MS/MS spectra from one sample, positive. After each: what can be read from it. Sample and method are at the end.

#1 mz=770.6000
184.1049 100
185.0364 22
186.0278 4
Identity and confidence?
Tentative composition C44H83NO7P+. The selected precursor is its M+2 isotope peak. Eluted at 1205 s.

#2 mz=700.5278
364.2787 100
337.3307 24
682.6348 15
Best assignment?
Ion formula C39H75NO7P+; adduct and structure open. A better scan would help confirm this. Eluted at 1232 s.

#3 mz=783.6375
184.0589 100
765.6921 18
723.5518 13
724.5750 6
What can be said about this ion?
Tentative composition C45H88N2O6P+. A better scan would help confirm this. Eluted at 1241 s.

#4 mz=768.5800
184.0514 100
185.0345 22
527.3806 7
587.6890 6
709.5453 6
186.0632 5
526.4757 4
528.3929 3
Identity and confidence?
Tentative composition C44H81NO7P+. The selected precursor is its M+2 isotope peak. (p = 0.56). Eluted at 1188 s.

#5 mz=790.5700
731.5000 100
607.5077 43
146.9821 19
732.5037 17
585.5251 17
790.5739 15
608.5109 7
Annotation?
Losses from the precursor: C3H9N to 731.5000. Ion C44H82NNaO7P+, likely [M+Na]+ of C44H82NO7P; structure open. Likely class: Glycerophospholipids. (p = 0.77). Eluted at 1197 s.

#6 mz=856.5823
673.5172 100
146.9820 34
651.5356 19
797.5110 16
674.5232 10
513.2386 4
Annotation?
Losses from the precursor: C3H9N to 797.5110. Tentatively the lipid PC 40:6 (C48H84NO8P, [M+Na]+). (p = 0.61). Eluted at 1213 s.

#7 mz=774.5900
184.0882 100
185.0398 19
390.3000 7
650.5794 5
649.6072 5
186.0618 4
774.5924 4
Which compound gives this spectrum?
Tentative composition C46H80NO8+. A better scan would help confirm this. (p = 0.63). Eluted at 1202 s.

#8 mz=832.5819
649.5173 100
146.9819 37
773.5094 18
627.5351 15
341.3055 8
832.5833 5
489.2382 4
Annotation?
Losses from the precursor: C3H9N to 773.5094. Tentatively the lipid PC 38:4 (C46H84NO8P, [M+Na]+). (p = 0.50). Eluted at 1247 s.

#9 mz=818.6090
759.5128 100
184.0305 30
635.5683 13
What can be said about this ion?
Tentative composition C48H85NO7P+. A better scan would help confirm this. Eluted at 1183 s.

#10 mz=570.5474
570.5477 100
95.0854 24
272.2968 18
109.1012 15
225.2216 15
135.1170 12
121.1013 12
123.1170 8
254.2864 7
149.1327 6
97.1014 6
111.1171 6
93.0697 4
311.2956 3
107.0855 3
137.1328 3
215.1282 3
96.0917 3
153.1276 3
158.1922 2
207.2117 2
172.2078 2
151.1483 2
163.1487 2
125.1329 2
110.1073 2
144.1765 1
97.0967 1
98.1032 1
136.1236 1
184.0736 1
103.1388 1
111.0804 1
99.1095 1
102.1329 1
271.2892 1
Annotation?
Tentative composition C35H72NO4+. A better scan would help confirm this. (p = 0.67). Eluted at 1193 s.

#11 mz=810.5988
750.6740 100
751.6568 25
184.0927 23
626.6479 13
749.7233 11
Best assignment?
Tentative composition C46H85NO8P+. Much of the strong signal is not assigned to this ion. Eluted at 1251 s.

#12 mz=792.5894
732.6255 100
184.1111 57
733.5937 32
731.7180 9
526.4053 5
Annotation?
Tentative composition C46H83NO7P+. A better scan would help confirm this. Eluted at 1195 s.

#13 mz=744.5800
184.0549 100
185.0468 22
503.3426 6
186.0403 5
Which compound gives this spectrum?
Tentative composition C42H81NO7P+. The selected precursor is its M+2 isotope peak. Eluted at 1197 s.

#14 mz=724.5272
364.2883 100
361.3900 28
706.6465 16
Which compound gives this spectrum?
Ion formula C41H75NO7P+; adduct and structure open. Likely class: Glycerophospholipids. A better scan would help confirm this. (p = 0.98). Eluted at 1211 s.

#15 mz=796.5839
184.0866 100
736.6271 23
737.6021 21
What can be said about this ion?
Tentative composition C45H83NO8P+. A better scan would help confirm this. (p = 0.84). Eluted at 1180 s.

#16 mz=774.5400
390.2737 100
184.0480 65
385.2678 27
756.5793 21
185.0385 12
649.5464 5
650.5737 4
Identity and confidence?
Tentative composition C45H77NO7P+. A better scan would help confirm this. Eluted at 1192 s.

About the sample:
Organism: Homo sapiens
Mass spectrometer: LTQ Velos ETD
Sample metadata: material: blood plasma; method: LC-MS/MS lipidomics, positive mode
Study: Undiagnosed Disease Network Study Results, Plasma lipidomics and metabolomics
